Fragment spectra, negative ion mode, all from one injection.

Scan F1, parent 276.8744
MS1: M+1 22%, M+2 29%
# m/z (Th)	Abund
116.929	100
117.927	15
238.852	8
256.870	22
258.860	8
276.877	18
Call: Likely inorganic or metal-containing ion. Elutes at 11.6 min.

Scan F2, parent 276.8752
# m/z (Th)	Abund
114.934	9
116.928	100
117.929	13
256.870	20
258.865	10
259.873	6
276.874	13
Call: Likely inorganic or metal-containing ion. Elutes at 11.6 min.

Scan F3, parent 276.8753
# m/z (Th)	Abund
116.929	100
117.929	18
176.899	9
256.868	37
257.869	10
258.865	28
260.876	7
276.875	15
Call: Likely inorganic or metal-containing ion. Elutes at 11.6 min.

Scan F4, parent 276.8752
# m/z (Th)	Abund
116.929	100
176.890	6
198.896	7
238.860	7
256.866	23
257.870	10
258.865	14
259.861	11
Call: Likely inorganic or metal-containing ion. Elutes at 11.7 min.

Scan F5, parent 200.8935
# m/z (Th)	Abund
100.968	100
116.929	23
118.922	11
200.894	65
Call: Likely inorganic or metal-containing ion. A better scan would help confirm this. Elutes at 11.7 min.

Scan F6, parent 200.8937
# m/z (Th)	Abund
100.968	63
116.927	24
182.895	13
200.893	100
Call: Likely inorganic or metal-containing ion. Elutes at 11.7 min.

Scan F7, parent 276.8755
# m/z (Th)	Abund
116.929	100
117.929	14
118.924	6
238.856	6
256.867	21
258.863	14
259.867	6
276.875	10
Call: Likely inorganic or metal-containing ion. Elutes at 11.7 min.

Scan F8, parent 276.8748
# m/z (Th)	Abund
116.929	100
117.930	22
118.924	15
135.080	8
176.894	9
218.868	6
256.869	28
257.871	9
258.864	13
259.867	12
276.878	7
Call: Likely inorganic or metal-containing ion. Elutes at 11.7 min.

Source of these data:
Organism or sample type: Asparagopsis taxiformis
Mass spectrometer: Bruker timsTOF
Sampling year: 2022
Time: Winter
Material: gametophyte thalli
Extract: crude extract
Sample metadata: fractiontype: Crude
Title: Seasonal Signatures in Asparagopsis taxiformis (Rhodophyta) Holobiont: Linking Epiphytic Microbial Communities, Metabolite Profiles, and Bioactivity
